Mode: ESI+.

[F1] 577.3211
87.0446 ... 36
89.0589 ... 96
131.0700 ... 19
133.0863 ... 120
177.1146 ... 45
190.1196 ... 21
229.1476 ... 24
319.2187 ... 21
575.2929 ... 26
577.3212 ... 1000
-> Low-mass fragments fit 131.0700 C6H11O3+, 89.0589 C4H9O2+. Elutes at 3.1 min.

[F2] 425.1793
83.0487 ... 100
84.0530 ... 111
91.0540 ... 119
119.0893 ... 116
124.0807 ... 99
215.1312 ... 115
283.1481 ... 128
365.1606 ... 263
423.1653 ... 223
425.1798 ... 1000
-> Low-mass fragments fit 91.0540 C7H7+, 83.0487 C5H7O+. Elutes at 3.2 min.

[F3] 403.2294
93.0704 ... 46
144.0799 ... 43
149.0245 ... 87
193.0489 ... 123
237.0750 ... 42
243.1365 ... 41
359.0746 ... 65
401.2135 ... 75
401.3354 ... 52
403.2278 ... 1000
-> Low-mass fragments fit 144.0799 C10H10N+. Elutes at 3.2 min.

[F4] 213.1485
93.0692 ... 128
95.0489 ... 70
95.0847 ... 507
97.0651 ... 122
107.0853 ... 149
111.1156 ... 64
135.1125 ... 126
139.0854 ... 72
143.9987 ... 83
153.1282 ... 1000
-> Ion formula C12H21O3+; adduct and structure open. Another ion of the same compound would help confirm this. Elutes at 3.3 min.

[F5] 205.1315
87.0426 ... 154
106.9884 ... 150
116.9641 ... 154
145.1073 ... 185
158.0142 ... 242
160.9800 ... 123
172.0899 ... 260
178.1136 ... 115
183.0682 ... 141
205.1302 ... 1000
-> Best ion formula, uncertain: C10H18N2NaO+. Another ion of the same compound would help confirm this. Much of the strong signal is not assigned to this ion. Elutes at 3.5 min.

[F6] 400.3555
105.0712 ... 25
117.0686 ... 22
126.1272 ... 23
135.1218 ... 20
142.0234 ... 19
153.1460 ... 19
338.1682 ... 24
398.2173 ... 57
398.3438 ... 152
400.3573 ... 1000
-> Low-mass fragments fit 126.1272 C8H16N+, 117.0686 C9H9+. Elutes at 3.6 min.

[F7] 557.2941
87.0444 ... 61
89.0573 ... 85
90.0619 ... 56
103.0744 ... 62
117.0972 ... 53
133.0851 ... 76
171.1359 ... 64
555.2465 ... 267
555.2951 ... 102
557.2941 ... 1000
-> Low-mass fragments fit 133.0851 C6H13O3+, 103.0744 C5H11O2+. Elutes at 3.6 min.

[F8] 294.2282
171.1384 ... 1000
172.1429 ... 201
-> Ion formula C14H32NO5+; adduct and structure open. Much of the strong signal is not assigned to this ion. Elutes at 3.7 min.

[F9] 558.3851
89.0589 ... 61 (C4H9O2+ (piece *CCOCCO))
133.0851 ... 64 (C6H13O3+ (piece *CCOCCOCCO))
171.1377 ... 1000 (C10H19O2+ (piece *CCOC(=O)CCCCCCC))
172.1411 ... 95
177.1115 ... 44 (C8H17O4+ (piece *CCOCCOCCOCCO))
541.3586 ... 100
558.3856 ... 75 (C26H56NO11+ precursor)
-> [M+NH4]+ of C26H52O11, probably CCCCCCCC(=O)OCCOCCOCCOCCOCCOCCOCCOCCOCCO. Likely class: Fatty Acyls. Elutes at 3.8 min.
Candidates for C26H52O11 [M+NH4]+, with the chance of each: CCCCCCCC(=O)OCCOCCOCCOCCOCCOCCOCCOCCOCCO: 0.74 | CCCCC(CC)C(=O)OCCOCCOCCOCCOCCOCCOCCOCCOCCO: 0.05 | other: 0.21

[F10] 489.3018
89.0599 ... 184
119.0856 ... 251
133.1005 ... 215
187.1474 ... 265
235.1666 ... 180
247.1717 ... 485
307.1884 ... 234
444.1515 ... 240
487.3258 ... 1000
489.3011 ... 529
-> Low-mass fragments fit 133.1005 C10H13+. Elutes at 4.1 min.

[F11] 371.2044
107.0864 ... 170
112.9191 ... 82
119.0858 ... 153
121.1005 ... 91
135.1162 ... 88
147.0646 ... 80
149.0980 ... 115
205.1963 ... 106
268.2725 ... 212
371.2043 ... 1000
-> Low-mass fragments fit 147.0646 C6H11O4+, 135.1162 C10H15+, 121.1005 C9H13+. Elutes at 4.3 min.

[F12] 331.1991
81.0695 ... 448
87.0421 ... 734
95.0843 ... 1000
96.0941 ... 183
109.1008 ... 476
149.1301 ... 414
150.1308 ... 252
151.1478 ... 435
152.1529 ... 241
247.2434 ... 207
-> Low-mass fragments fit 151.1478 C11H19+, 109.1008 C8H13+, 81.0695 C6H9+. Elutes at 4.3 min.

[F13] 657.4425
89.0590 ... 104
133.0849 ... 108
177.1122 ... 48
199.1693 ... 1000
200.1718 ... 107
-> Low-mass fragments fit 133.0849 C6H13O3+, 89.0590 C4H9O2+. Elutes at 4.5 min.

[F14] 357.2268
79.0530 ... 199 (C6H7+)
81.0696 ... 231 (C6H9+)
93.0686 ... 151 (C7H9+)
95.0842 ... 356 (C7H11+)
107.0839 ... 295
109.0988 ... 129
121.1004 ... 455 (C9H13+)
135.1166 ... 280 (C10H15+)
177.1638 ... 1000
178.1675 ... 107
-> Best ion formula, uncertain: C19H33O6+. This spectrum alone may not be enough to confirm it. Elutes at 4.5 min.

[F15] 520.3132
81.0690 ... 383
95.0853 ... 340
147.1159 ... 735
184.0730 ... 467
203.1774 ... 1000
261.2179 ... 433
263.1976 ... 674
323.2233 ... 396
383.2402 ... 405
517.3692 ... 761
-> Low-mass fragments fit 147.1159 C11H15+, 95.0853 C7H11+, 81.0690 C6H9+. Elutes at 4.6 min.

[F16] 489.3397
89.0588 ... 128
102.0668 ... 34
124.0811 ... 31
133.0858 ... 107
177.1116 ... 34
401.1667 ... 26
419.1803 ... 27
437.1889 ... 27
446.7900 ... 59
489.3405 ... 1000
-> Low-mass fragments fit 89.0588 C4H9O2+. Elutes at 4.8 min.

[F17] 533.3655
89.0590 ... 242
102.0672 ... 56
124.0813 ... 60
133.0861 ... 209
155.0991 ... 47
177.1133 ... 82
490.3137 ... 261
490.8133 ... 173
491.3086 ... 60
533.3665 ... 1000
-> Low-mass fragments fit 89.0590 C4H9O2+. Elutes at 4.8 min.

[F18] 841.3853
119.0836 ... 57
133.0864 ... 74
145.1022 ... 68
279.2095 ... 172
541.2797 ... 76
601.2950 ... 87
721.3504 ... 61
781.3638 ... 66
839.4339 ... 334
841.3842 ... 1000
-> No annotation. Elutes at 4.8 min.

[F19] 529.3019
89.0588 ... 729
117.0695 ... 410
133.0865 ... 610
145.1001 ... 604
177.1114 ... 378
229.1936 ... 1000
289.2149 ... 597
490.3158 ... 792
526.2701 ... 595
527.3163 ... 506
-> Best ion formula, uncertain: C27H45O10+. This scan alone may not settle the call. Elutes at 4.9 min.

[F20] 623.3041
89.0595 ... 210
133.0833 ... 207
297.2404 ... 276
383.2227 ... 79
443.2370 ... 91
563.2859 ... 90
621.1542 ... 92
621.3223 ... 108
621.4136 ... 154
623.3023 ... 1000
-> Neutral losses: C6H12O6 to 443.2370. Low-mass fragments fit 89.0595 C4H9O2+. Elutes at 4.9 min.

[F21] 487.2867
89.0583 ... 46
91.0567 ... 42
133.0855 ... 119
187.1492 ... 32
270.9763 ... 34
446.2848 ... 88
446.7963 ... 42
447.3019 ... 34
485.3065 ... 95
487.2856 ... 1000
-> Low-mass fragments fit 133.0855 C6H13O3+. Elutes at 5.0 min.

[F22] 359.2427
81.0698 ... 627 (C6H9+)
83.0841 ... 189 (C6H11+)
95.0850 ... 665 (C7H11+)
97.0982 ... 344
109.0992 ... 671
110.1056 ... 191
123.1160 ... 505 (C9H15+)
179.1777 ... 1000 (C13H23+)
239.1988 ... 272 (C15H27O2+)
357.2600 ... 335
-> Best ion formula, uncertain: C19H35O6+. Another ion of the same compound would help confirm this. Elutes at 5.1 min.

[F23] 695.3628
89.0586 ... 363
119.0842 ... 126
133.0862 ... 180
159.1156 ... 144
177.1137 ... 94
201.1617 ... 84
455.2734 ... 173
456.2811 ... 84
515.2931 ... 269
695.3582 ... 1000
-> Low-mass fragments fit 159.1156 C12H15+. Elutes at 5.1 min.

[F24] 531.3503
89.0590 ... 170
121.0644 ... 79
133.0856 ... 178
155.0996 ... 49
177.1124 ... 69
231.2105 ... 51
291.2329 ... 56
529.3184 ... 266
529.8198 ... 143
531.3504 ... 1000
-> Low-mass fragments fit 133.0856 C6H13O3+, 121.0644 C8H9O+, 89.0590 C4H9O2+. Elutes at 5.3 min.

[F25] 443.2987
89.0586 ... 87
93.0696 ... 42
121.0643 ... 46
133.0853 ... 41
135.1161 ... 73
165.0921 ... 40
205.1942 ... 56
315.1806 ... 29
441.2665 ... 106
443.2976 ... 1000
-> Low-mass fragments fit 135.1161 C10H15+, 133.0853 C6H13O3+, 121.0643 C8H9O+, 93.0696 C7H9+. Elutes at 5.3 min.

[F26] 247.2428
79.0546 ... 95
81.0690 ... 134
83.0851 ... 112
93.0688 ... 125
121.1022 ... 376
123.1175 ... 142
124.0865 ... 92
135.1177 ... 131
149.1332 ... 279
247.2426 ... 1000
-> Low-mass fragments fit 83.0851 C6H11+, 81.0690 C6H9+. Elutes at 5.4 min.

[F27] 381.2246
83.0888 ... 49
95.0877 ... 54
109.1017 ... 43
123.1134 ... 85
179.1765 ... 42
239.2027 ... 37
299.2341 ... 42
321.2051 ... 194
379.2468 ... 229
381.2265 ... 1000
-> No annotation. Elutes at 5.4 min.

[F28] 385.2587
79.0521 ... 135
83.0844 ... 83 (C6H11+)
93.0695 ... 237 (C7H9+)
107.0851 ... 181 (C8H11+)
121.0991 ... 294
135.1174 ... 216
149.1329 ... 115
205.1945 ... 1000 (C15H25+)
206.1984 ... 143
385.2593 ... 82 (C21H37O6+ precursor)
-> C21H37O6+; most likely C21H36O6 as [M+H]+. No structure assigned. This scan alone may not settle the call. Elutes at 5.5 min.

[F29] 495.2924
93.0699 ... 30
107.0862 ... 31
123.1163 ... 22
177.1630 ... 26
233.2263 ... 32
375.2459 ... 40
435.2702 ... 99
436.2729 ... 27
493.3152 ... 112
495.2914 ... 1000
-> Best ion formula, uncertain: C25H44NaO8+. This scan alone may not settle the call. Elutes at 5.6 min.

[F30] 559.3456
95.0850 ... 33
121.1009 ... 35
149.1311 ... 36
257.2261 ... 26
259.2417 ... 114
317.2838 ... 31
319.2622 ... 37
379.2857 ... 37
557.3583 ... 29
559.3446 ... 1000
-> Ion formula C27H52NaO10+; adduct and structure open. Another ion of the same compound would help confirm this. Elutes at 5.7 min.

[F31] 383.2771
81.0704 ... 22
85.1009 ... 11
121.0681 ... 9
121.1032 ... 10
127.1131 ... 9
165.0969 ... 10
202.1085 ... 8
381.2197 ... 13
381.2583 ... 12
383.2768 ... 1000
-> Low-mass fragments fit 85.1009 C6H13+. Elutes at 6.0 min.

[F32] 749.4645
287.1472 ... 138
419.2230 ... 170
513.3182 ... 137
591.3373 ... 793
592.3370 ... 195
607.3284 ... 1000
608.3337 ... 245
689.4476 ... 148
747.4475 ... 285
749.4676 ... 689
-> No confident match or formula. Elutes at 6.1 min.

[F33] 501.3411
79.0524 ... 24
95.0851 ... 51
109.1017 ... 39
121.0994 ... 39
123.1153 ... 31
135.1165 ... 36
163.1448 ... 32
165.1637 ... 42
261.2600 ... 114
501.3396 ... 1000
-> Low-mass fragments fit 135.1165 C10H15+, 95.0851 C7H11+. Elutes at 6.1 min.

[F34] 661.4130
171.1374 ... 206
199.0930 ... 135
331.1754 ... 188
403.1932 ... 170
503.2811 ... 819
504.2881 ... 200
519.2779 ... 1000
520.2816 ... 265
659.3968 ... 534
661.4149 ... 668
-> Low-mass fragments fit 171.1374 C10H19O2+. Elutes at 6.1 min.

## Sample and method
Species: Homo sapiens
Acquired on: maXis
Extract: 90% ethanol-water
Material: feces (swab extract)
Study: AMG Veg 500 09222016
Keywords: fecal, American Gut, plant eaters
MassIVE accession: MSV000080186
